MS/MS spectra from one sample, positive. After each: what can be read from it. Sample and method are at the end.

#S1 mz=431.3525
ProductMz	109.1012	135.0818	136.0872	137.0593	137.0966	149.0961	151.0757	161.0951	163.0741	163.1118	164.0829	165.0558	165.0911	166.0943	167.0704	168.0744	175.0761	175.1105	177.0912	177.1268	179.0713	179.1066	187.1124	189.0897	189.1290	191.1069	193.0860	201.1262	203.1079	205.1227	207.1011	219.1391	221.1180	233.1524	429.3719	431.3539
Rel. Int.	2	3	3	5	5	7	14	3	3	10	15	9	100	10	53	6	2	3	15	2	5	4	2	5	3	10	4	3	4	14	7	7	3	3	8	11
ion	-	-	-	C8H9O2+	C9H13O+	C10H13O+	C9H11O2+	-	-	C11H15O+	C10H12O2+•	C9H9O3+	C10H13O2+	-	C9H11O3+	-	-	-	C11H13O2+	-	C10H11O3+	C11H15O2+	-	-	-	C12H15O2+	C11H13O3+	-	C13H15O2+	C13H17O2+	C12H15O3+	C14H19O2+	-	-	-	C28H47O3+ precursor
Annotation?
Ion formula probably C28H47O3+. A better scan would help confirm this. Estimated probability 0.70. RT 10.4 min.
Structure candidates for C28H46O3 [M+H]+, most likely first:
CC1=C(C)C2=C(CCC(C)(CCCC(C)CCCC(C)CCCC(C)C)O2)C(=O)C1=O: 0.07
CC(=CCC1=C(O)C(C)=C(C)C(=O)C1=O)CCCC(C)CCCC(C)CCCC(C)C: 0.04
Cc1c(O)cc2c(c1C)OC(C)(CCCC(C)CCCC(C)CCCC(C)C)CC2=O: 0.03
something else: 0.86

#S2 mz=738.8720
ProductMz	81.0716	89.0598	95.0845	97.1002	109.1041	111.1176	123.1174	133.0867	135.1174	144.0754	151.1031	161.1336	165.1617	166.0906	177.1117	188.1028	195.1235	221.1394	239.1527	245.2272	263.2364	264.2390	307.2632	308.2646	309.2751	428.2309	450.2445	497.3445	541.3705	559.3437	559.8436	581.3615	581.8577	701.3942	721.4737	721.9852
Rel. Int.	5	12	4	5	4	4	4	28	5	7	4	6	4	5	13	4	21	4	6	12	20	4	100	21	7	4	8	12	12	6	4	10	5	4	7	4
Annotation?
By mass alone: 135.1174 C10H15+, 133.0867 C6H13O3+, 89.0598 C4H9O2+. RT 10.4 min.

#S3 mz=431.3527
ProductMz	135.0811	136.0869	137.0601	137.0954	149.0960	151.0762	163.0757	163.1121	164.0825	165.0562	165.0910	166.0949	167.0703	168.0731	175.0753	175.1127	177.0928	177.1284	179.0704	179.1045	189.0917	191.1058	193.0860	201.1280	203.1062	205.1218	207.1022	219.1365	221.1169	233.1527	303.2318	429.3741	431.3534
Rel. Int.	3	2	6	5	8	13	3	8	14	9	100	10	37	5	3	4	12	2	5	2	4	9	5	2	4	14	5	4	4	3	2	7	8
ion	-	-	C8H9O2+	C9H13O+	C10H13O+	C9H11O2+	-	C11H15O+	C10H12O2+•	-	C10H13O2+	-	C9H11O3+	-	-	-	-	-	C10H11O3+	-	C12H13O2+	-	C11H13O3+	-	C13H15O2+	C13H17O2+	C12H15O3+	-	-	-	-	-	C28H47O3+ precursor
What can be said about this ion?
Ion formula probably C28H47O3+. A better scan would help confirm this. Estimated probability 0.70. RT 10.4 min.
Structure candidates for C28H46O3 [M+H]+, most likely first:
CC1=C(C)C2=C(CCC(C)(CCCC(C)CCCC(C)CCCC(C)C)O2)C(=O)C1=O: 0.07
CC(=CCC1=C(O)C(C)=C(C)C(=O)C1=O)CCCC(C)CCCC(C)CCCC(C)C: 0.04
Cc1c(O)cc2c(c1C)OC(C)(CCCC(C)CCCC(C)CCCC(C)C)CC2=O: 0.03
something else: 0.86

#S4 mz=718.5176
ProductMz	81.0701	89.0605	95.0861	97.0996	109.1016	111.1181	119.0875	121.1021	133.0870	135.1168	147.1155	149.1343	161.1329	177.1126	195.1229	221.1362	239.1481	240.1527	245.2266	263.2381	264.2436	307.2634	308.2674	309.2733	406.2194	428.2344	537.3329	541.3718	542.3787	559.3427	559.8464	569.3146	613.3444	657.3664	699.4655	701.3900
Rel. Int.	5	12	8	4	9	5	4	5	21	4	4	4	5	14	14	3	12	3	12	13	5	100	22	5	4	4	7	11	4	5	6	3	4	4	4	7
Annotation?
By mass alone: 109.1016 C8H13+, 95.0861 C7H11+. RT 10.4 min.

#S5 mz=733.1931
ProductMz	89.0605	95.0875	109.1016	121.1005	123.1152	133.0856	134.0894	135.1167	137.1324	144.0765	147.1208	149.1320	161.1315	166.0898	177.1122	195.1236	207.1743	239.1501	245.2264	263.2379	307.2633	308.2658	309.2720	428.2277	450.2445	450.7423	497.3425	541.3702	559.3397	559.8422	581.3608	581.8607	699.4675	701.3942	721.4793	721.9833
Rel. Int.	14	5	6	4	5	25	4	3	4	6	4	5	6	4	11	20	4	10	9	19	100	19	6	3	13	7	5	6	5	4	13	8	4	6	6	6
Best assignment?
By mass alone: 144.0765 C5H10N3O2+, 109.1016 C8H13+. RT 10.4 min.

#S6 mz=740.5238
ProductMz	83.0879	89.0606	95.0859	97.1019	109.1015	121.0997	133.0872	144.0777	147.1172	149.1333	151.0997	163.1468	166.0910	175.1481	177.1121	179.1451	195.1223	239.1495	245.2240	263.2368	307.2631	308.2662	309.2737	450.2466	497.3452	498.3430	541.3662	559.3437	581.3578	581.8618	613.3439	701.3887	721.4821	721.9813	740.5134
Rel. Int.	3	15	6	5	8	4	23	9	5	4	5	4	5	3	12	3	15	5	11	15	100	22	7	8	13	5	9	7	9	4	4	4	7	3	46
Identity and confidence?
By mass alone: 109.1015 C8H13+, 95.0859 C7H11+. RT 10.5 min.

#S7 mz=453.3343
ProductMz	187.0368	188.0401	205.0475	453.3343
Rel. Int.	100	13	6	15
ion	C9H8NaO3+	-	-	C28H46NaO3+ precursor
What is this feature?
Ion formula probably C28H46NaO3+. Estimated probability 0.58. RT 10.5 min.
Structure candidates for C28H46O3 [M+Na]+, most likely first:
Cc1c(O)cc2c(c1C=O)OC(C)(CCCC(C)CCCC(C)CCCC(C)C)CC2: 0.11
Cc1cc(O)c(C=O)c2c1OC(C)(CCCC(C)CCCC(C)CCCC(C)C)CC2: 0.10
CC(=O)c1c(O)ccc2c1OC(C)(CCCC(C)CCCC(C)CCCC(C)C)CC2: 0.06
CC(=O)c1cc2c(cc1O)OC(C)(CCCC(C)CCCC(C)CCCC(C)C)CC2: 0.04
something else: 0.69

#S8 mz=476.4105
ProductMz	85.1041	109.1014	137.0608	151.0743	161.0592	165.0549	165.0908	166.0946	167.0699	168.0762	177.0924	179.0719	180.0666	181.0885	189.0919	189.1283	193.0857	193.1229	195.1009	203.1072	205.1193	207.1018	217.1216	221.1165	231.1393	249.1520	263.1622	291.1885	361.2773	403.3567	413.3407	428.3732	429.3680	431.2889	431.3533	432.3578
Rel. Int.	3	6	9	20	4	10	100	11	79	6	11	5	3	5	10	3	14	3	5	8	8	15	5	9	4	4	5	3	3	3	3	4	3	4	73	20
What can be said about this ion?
Formula candidates: C30H54NO3+ 0.85. Top candidate: [M+H]+ of C30H53NO3. Under C30H54NO3+: peaks explained: 431.3533 C28H47O3+, 207.1018 C12H15O3+, 203.1072 C13H15O2+, 195.1009 C11H15O3+, 193.0857 C11H13O3+, 189.0919 C12H13O2+, 167.0699 C9H11O3+, 165.0908 C10H13O2+, 165.0549 C9H9O3+, 161.0592 C10H9O2+, 137.0608 C8H9O2+, 109.1014 C8H13+. Precursor loses C2H7N to 431.3533. RT 10.5 min.

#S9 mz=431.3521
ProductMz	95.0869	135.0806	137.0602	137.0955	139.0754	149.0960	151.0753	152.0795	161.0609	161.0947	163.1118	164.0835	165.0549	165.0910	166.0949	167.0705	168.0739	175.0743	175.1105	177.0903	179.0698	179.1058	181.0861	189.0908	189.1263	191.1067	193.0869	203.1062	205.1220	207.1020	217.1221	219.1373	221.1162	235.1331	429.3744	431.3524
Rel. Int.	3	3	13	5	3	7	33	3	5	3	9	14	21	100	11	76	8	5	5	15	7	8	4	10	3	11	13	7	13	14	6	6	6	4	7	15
ion	-	-	C8H9O2+	C9H13O+	-	C10H13O+	C9H11O2+	-	-	-	C11H15O+	C10H12O2+•	C9H9O3+	C10H13O2+	-	C9H11O3+	-	-	-	C11H13O2+	C10H11O3+	-	C10H13O3+	C12H13O2+	-	C12H15O2+	C11H13O3+	C13H15O2+	C13H17O2+	C12H15O3+	C14H17O2+	-	-	-	-	C28H47O3+ precursor
Annotation?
Ion C28H47O3+, likely [M+H]+ of C28H46O3; structure open. Estimated probability 0.70. RT 10.5 min.
Structure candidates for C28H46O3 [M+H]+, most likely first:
CC1=C(C)C2=C(CCC(C)(CCCC(C)CCCC(C)CCCC(C)C)O2)C(=O)C1=O: 0.11
CC(=CCC1=C(O)C(C)=C(C)C(=O)C1=O)CCCC(C)CCCC(C)CCCC(C)C: 0.06
Cc1c(O)cc2c(c1C)OC(C)(CCCC(C)CCCC(C)CCCC(C)C)CC2=O: 0.05
Cc1c(O)cc2c(c1C=O)OC(C)(CCCC(C)CCCC(C)CCCC(C)C)CC2: 0.03
something else: 0.75

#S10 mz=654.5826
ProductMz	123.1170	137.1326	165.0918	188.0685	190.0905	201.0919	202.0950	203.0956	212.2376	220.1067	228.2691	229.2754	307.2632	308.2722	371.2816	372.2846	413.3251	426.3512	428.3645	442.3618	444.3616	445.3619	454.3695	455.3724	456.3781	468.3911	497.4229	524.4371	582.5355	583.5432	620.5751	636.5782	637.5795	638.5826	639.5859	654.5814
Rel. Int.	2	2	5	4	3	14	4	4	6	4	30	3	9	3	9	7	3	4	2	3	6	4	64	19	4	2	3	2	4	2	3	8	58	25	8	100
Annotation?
Formula candidates: C43H76NO3+ 0.77. Under C43H76NO3+: peaks explained: 454.3695 C30H48NO2+, 307.2632 C20H35O2+, 228.2691 C15H34N+, 212.2376 C14H30N+, 201.0919 C13H13O2+, 165.0918 C10H13O2+. RT 10.6 min.

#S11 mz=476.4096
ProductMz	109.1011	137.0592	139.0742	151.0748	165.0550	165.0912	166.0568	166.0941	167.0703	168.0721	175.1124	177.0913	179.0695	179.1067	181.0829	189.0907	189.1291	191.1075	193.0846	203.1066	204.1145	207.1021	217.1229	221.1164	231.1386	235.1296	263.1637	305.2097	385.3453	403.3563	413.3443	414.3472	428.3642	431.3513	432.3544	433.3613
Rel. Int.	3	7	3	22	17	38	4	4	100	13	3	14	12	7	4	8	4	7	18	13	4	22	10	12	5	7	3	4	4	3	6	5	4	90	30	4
ion	-	C8H9O2+	-	C9H11O2+	C9H9O3+	C10H13O2+	-	-	C9H11O3+	-	-	C11H13O2+	-	C11H15O2+	-	C12H13O2+	-	C12H15O2+	-	C13H15O2+	-	C12H15O3+	C14H17O2+	-	C15H19O2+	-	-	-	-	-	-	-	-	C28H47O3+ (loss of C2H7N)	-	-
Annotation?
Ion formula probably C30H54NO3+. This spectrum alone may not be enough to confirm it. Estimated probability 0.63. RT 10.6 min.

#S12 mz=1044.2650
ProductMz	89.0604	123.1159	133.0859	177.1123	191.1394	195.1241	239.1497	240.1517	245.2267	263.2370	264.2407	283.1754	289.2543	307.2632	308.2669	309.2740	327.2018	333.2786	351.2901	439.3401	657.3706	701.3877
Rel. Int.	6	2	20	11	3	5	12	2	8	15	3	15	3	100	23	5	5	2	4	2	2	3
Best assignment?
By mass alone: 133.0859 C6H13O3+, 89.0604 C4H9O2+. RT 10.7 min.

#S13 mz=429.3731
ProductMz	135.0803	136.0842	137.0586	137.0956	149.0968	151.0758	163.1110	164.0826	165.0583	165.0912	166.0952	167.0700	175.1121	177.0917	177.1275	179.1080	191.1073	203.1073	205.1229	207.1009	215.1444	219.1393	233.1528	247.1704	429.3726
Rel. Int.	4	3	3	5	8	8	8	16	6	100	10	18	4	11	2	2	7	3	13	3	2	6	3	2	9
ion	-	-	-	C9H13O+	C10H13O+	C9H11O2+	C11H15O+	C10H12O2+•	-	C10H13O2+	-	-	-	C11H13O2+	-	-	C12H15O2+	-	C13H17O2+	-	-	-	-	-	C29H49O2+ precursor
Identity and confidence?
Ion formula probably C29H49O2+. Estimated probability 0.58. RT 10.7 min.
Structure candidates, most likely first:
Cc1c(C)c2c(c(C)c1O)C=CC(C)(CCCC(C)CCCC(C)CCCC(C)C)O2 as [M+H]+: 0.30
Tocopherylquinone, CC1=C(C)C(=O)C(CCC(C)(O)CCCC(C)CCCC(C)CCCC(C)C)=C(C)C1=O as [M+H-H2O]+: 0.07
something else: 0.63

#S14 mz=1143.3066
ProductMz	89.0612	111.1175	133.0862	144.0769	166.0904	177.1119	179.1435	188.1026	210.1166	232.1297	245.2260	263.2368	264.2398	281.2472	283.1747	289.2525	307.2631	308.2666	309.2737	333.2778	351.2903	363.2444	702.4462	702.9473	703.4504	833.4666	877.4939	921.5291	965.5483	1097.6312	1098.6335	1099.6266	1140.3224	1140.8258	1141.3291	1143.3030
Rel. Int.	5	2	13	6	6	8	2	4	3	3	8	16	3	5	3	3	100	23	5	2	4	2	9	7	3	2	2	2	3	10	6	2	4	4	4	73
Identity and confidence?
By mass alone: 144.0769 C5H10N3O2+, 133.0862 C6H13O3+. RT 10.8 min.

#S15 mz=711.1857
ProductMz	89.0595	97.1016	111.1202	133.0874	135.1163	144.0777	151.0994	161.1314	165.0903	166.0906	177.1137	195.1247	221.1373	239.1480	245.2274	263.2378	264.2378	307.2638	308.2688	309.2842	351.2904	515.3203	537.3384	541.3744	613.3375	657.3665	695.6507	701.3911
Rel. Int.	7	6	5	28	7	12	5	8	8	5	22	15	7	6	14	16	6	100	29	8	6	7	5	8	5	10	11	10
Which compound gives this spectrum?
By mass alone: 97.1016 C7H13+, 89.0595 C4H9O2+. RT 11.0 min.

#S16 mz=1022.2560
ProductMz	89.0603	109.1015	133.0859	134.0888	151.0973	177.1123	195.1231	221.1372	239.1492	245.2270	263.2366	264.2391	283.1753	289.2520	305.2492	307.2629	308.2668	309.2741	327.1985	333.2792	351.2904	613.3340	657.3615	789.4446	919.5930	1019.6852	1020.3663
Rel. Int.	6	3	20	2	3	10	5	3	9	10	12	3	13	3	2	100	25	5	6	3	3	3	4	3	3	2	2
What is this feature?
By mass alone: 133.0859 C6H13O3+, 89.0603 C4H9O2+. RT 11.0 min.

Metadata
Source given for the study: food metagenome
Instrument: maXis
Material: Yerba Mate Traditional
Method: dilution 1x
Project: GFOP - subsets - Qemistree
